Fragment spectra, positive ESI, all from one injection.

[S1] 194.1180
58.0658[15] C3H8N+ loss of C8H8O2
59.0735[1]
107.0494[2]
135.0442[51] C8H7O2+ loss of C3H9N
143.8597[1]
188.9254[1]
194.1179[100] C11H16NO2+ precursor
What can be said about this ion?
Likely formula C11H16NO2 ([M]+, ion C11H16NO2+). Elutes at 4 s.
Candidates for C11H16NO2 [M]+, with the chance of each: 0.51 (4-carboxyphenyl)methyl-trimethylazanium, C[N+](C)(C)Cc1ccc(C(=O)O)cc1 | 0.06 (3-carboxyphenyl)methyl-trimethylazanium, C[N+](C)(C)Cc1cccc(C(=O)O)c1 | 0.43 something else

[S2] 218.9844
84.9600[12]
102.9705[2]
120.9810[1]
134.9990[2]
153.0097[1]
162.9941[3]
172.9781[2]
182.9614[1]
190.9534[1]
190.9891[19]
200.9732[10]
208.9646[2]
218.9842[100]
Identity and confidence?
Reads as calcium adduct ion (CaC8H5NO4+). Elutes at 14 s.

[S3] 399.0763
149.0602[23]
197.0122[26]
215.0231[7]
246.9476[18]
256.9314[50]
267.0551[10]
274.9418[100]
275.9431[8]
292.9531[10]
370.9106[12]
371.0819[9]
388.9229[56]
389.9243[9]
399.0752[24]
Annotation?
Reads as inorganic or metal-containing ion. Elutes at 14 s.

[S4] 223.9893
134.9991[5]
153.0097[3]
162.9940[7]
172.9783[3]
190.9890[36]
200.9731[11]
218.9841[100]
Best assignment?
Reads as metal adduct ion. Elutes at 14 s.

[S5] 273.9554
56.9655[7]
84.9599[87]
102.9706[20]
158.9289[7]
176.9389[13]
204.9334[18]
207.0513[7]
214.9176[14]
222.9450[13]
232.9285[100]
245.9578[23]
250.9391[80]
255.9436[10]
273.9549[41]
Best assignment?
Reads as inorganic or metal-containing ion. Elutes at 15 s.

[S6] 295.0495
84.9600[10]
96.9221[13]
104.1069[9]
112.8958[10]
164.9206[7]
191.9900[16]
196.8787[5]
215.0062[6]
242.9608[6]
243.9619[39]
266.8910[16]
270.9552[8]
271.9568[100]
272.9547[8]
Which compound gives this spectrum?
Reads as inorganic or metal-containing ion. Elutes at 15 s.

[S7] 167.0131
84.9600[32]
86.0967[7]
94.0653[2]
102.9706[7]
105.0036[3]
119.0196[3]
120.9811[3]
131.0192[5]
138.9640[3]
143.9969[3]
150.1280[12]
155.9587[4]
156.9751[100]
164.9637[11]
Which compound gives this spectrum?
Reads as inorganic or metal-containing ion. A better scan would help confirm this. Elutes at 15 s.

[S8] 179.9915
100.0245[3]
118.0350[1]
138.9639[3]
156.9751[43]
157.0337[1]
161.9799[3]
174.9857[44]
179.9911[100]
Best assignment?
Reads as inorganic or metal-containing ion. Elutes at 15 s.

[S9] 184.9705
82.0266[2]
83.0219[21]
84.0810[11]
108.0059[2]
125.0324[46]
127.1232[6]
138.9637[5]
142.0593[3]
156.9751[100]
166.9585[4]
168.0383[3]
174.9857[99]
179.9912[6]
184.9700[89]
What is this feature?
Reads as inorganic or metal-containing ion. Elutes at 15 s.

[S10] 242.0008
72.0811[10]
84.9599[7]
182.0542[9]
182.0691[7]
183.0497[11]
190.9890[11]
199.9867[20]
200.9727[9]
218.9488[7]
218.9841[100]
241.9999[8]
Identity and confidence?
Reads as inorganic or metal-containing ion. Elutes at 15 s.

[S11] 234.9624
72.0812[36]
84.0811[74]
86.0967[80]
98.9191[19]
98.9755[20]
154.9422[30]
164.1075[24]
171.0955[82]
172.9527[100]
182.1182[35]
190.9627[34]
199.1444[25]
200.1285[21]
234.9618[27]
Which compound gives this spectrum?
Reads as inorganic or metal-containing ion. A better scan would help confirm this. Elutes at 16 s.

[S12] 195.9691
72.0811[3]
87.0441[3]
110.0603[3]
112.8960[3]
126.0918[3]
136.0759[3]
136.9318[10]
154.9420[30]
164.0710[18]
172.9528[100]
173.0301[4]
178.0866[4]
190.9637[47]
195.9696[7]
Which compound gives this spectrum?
Reads as inorganic or metal-containing ion. Elutes at 16 s.

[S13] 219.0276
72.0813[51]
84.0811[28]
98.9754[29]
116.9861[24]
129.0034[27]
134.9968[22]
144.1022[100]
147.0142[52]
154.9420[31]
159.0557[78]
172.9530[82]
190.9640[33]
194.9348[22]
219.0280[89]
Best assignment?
No confident match or formula. Elutes at 16 s.

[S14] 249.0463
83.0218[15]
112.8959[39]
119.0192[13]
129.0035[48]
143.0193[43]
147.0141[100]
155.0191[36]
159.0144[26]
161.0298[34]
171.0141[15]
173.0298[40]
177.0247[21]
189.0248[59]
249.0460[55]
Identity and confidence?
Neutral losses: C2H4O2 to 189.0248. Elutes at 17 s.

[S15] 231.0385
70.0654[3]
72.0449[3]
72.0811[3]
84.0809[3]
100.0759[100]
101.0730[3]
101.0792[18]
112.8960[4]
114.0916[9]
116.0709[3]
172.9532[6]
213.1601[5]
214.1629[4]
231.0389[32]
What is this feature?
No confident match or formula. Elutes at 17 s.

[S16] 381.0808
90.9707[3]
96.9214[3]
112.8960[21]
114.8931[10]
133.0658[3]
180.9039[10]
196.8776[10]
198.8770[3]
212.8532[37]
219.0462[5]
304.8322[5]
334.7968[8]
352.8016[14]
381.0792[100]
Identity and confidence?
Reads as inorganic or metal-containing ion. Elutes at 17 s.

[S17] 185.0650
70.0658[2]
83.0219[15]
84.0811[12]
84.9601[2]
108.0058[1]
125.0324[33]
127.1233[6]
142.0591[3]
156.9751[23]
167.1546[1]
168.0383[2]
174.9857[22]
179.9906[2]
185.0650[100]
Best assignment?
Unknown. Elutes at 17 s.

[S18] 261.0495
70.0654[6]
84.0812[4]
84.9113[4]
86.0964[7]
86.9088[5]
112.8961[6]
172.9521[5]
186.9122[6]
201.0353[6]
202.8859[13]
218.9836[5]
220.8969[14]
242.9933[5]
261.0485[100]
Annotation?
Reads as inorganic or metal-containing ion. Elutes at 18 s.

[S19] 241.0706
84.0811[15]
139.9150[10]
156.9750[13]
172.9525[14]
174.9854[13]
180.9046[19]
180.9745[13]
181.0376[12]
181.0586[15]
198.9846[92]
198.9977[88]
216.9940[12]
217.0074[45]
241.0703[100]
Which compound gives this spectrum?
Not annotated. Elutes at 18 s.

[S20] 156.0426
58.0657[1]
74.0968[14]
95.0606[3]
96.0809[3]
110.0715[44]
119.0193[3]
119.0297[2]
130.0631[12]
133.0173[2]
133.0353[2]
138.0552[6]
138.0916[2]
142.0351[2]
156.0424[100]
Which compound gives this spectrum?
No confident match or formula. Elutes at 18 s.

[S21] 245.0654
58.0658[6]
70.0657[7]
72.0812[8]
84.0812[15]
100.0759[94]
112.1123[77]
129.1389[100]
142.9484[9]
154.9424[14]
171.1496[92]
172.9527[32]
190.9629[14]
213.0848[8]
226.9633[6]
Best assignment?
By mass alone: 70.0657 C4H8N+. Elutes at 19 s.

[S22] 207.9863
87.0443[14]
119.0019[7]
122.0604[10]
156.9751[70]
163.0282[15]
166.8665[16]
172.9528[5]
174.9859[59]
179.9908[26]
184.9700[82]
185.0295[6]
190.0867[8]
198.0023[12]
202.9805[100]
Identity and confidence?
Reads as inorganic or metal-containing ion. Elutes at 20 s.

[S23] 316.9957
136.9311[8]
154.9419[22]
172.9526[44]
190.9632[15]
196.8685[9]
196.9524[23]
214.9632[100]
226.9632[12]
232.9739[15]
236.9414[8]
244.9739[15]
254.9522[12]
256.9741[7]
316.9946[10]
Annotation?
Reads as inorganic or metal-containing ion. Elutes at 20 s.

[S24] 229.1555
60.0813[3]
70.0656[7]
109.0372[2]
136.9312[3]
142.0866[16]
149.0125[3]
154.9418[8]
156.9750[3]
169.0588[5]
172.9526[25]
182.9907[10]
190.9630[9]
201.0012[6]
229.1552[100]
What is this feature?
By mass alone: 142.0866 C7H12NO2+, 70.0656 C4H8N+, 60.0813 C3H10N+. Often a marker: 70.0656 (proline immonium); isomers are possible. Elutes at 20 s.

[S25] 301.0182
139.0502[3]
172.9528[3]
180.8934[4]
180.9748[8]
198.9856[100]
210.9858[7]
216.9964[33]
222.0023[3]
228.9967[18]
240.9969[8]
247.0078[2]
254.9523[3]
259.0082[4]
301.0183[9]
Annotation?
Reads as inorganic or metal-containing ion. A better scan would help confirm this. Elutes at 21 s.

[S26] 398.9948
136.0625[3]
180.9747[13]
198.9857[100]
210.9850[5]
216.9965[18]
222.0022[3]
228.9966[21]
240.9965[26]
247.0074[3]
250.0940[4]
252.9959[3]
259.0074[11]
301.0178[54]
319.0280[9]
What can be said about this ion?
Ranked ion formulas (unconfirmed): C10H9N4NaO10P+ (90% of fragment height). Neutral losses: H3PO4 to 301.0178. Elutes at 22 s.

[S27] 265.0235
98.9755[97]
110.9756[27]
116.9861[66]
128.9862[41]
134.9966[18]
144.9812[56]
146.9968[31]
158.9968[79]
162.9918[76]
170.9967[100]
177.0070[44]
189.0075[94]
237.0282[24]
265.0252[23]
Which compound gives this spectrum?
Reads as calcium adduct ion (CaC7H13O8+). Elutes at 23 s.

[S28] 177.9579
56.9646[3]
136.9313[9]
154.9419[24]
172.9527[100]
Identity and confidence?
Reads as inorganic or metal-containing ion. Elutes at 23 s.

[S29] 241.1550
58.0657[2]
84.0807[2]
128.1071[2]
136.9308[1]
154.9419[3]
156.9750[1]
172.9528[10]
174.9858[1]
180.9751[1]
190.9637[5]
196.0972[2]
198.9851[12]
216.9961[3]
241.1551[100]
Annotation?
Ion formula probably C12H21N2O3+. The call may need more than this one scan. Elutes at 23 s.

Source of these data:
Organism: Homo sapiens
Instrument: Q Exactive
Extract: methanol-water (4:1)
Treatment: bacteriophage therapy with antibiotics
Material: saliva swab
Method: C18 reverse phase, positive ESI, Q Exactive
Time: day 2
Clinical group: Staphylococcus aureus device infection
Dataset: Bacteriophage
Keywords: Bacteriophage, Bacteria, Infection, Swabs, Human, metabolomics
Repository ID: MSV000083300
